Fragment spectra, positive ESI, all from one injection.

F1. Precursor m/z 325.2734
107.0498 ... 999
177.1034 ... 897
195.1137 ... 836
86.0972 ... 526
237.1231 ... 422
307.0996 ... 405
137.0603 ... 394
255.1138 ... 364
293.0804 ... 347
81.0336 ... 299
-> By mass alone: 107.0498 C7H7O+, 86.0972 C5H12N+, 81.0336 C5H5O+. Commonly read as 86.0972 (leucine or isoleucine immonium), though other structures fit. RT 9.8 min.

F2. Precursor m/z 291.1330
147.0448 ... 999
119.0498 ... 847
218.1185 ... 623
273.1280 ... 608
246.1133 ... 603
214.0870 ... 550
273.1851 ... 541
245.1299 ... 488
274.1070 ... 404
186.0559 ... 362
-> Neutral losses: NH3 to 274.1070, CH3NO to 246.1133. Candidate ion formulas, none certain: C15H19N2O4+ (80% of fragment height). The first would be C15H18N2O4 as [M+H]+. Under C15H19N2O4+: assigned ions: 246.1133 C14H16NO3+, 245.1299 C14H17N2O2+, 218.1185 C13H16NO2+, 214.0870 C13H12NO2+, 186.0559 C11H8NO2+, 147.0448 C9H7O2+, 119.0498 C8H7O+. RT 9.8 min.

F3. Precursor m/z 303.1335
303.1369 ... 999 (C16H19N2O4+ precursor)
121.0290 ... 936 (C7H5O2+)
257.1290 ... 925 (C15H17N2O2+ (CH2O2 lost))
285.0764 ... 899
172.0399 ... 453 (C10H6NO2+)
110.0607 ... 376 (C6H8NO+)
285.1588 ... 362
86.0973 ... 319 (C5H12N+)
257.0807 ... 294
186.0921 ... 277 (C12H12NO+)
-> Likely formula C16H18N2O4 ([M+H]+, ion C16H19N2O4+). RT 9.8 min.

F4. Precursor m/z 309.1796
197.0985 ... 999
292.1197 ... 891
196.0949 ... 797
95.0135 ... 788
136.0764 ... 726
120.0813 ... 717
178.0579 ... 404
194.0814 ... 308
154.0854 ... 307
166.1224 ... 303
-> By mass alone: 120.0813 C8H10N+, 95.0135 C5H3O2+. Commonly read as 120.0813 (phenylalanine immonium), though other structures fit. RT 9.8 min.

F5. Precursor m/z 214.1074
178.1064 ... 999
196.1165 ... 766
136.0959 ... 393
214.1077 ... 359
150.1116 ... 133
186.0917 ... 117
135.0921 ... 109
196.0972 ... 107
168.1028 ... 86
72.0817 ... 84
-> Ion formula probably C10H16NO4+. RT 9.8 min.

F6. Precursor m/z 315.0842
227.0325 ... 999 (C11H8NaO4+ (C4H8O2 lost))
156.1754 ... 877
228.0400 ... 462 (C11H9NaO4+•)
315.0886 ... 335 (C15H16NaO6+ precursor)
144.1025 ... 99
86.0970 ... 90
159.0809 ... 89 (C11H11O+)
269.1574 ... 87
70.0660 ... 85
269.0857 ... 82
-> Ion formula probably C15H16NaO6+. This ion alone may not settle the call. RT 9.8 min.

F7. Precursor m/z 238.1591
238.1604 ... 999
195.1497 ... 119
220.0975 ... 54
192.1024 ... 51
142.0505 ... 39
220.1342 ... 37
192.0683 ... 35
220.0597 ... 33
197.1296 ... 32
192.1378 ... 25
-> Not annotated. RT 9.8 min.

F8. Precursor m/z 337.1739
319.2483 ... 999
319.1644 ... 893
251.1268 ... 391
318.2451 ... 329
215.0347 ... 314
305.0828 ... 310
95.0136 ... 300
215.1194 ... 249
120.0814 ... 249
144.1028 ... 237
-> Neutral losses: H2O to 319.1644. By mass alone: 144.1028 C7H14NO2+, 120.0814 C8H10N+, 95.0136 C5H3O2+. Commonly read as 120.0814 (phenylalanine immonium), though other structures fit. RT 9.8 min.

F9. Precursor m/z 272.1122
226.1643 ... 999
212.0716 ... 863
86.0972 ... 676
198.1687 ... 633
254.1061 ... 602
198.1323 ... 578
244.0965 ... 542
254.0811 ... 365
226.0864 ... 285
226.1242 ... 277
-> By mass alone: 86.0972 C5H12N+. Commonly read as 86.0972 (leucine or isoleucine immonium), though other structures fit. RT 9.8 min.

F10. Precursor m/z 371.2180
227.1763 ... 999 (C12H23N2O2+)
257.0563 ... 928
212.1290 ... 682 (C11H18NO3+)
72.0817 ... 616 (C4H10N+)
86.0974 ... 336 (C5H12N+)
335.1977 ... 241 (C18H27N2O4+ (2 H2O lost))
229.0623 ... 240
194.1177 ... 211 (C11H16NO2+)
325.2152 ... 192
116.0712 ... 125 (C5H10NO2+)
-> Likely formula C18H30N2O6 ([M+H]+, ion C18H31N2O6+). RT 9.8 min.

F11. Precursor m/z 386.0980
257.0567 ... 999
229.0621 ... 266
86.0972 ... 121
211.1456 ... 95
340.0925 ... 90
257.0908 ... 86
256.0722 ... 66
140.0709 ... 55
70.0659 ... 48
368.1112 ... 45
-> Neutral losses: C5H7NO3 to 257.0567. Candidate ion formulas, none certain: C18H16N3O7+ (77% of fragment height). The first would be C18H15N3O7 as [M+H]+. Under C18H16N3O7+: fragments: 257.0567 C13H9N2O4+, 256.0722 C13H10N3O3+, 229.0621 C12H9N2O3+, 140.0709 C7H10NO2+, 70.0659 C4H8N+. RT 9.8 min.

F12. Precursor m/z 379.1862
186.1130 ... 999 (C9H16NO3+)
72.0815 ... 966 (C4H10N+)
166.0868 ... 573 (C9H12NO2+)
120.0816 ... 528 (C8H10N+)
86.0974 ... 418 (C5H12N+)
215.1179 ... 266 (C13H15N2O+)
81.0341 ... 224 (C5H5O+)
70.0658 ... 196 (C4H8N+)
168.1017 ... 190
361.1193 ... 171
-> Likely formula C19H26N2O6 ([M+H]+, ion C19H27N2O6+). RT 9.8 min.

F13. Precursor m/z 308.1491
177.0553 ... 999 (C10H9O3+)
196.0951 ... 863
192.1025 ... 592 (C11H14NO2+)
290.2126 ... 410
154.0845 ... 224
86.0972 ... 161 (C5H12N+)
220.0987 ... 147 (C12H14NO3+ (C4H8O2 lost))
262.1081 ... 138 (C14H16NO4+ (C2H6O lost))
149.0963 ... 137 (C10H13O+)
145.0290 ... 121 (C9H5O2+)
-> Likely formula C16H21NO5 ([M+H]+, ion C16H22NO5+). RT 9.8 min.

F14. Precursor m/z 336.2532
318.2441 ... 999 (C20H32NO2+ (H2O lost))
250.1238 ... 281
290.1017 ... 135
205.0854 ... 124
290.1402 ... 88
336.2527 ... 85 (C20H34NO3+ precursor)
247.0822 ... 84
300.2333 ... 81 (C20H30NO+ (2 H2O lost))
260.0895 ... 71
319.1630 ... 63
-> Likely formula C20H33NO3 ([M+H]+, ion C20H34NO3+). RT 9.8 min.

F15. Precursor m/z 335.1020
335.1024 ... 999 (C19H15N2O4+ precursor)
289.0981 ... 646 (C18H13N2O2+ (CH2O2 lost))
204.0816 ... 609 (C15H10N+)
259.0872 ... 394 (C17H11N2O+ (C2H4O3 lost))
246.0797 ... 385 (C16H10N2O+•)
307.1087 ... 276 (C18H15N2O3+ (CO lost))
317.0907 ... 198
271.0874 ... 181 (C18H11N2O+ (CH2O2 + H2O lost))
231.0935 ... 163 (C16H11N2+)
289.1577 ... 66
-> Likely formula C19H14N2O4 ([M+H]+, ion C19H15N2O4+). RT 9.8 min.

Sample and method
Source given for the study: cereal vinegar sediment (food)
Acquired on: Q Exactive HF-X
Preparation in this study: 100 mg sediment extracted with 80% methanol containing 2-chlorophenylalanine, bead grinding, ultrasonication, centrifugation, 0.22 um filtration. Vanquish UHPLC, HSS T3 column, Q Exactive HF-X, positive mode, DDA HCD.
Run details: material: cereal vinegar sediment; extract: 80% methanol; method: positive mode, HSS T3, Q Exactive HF-X
Dataset: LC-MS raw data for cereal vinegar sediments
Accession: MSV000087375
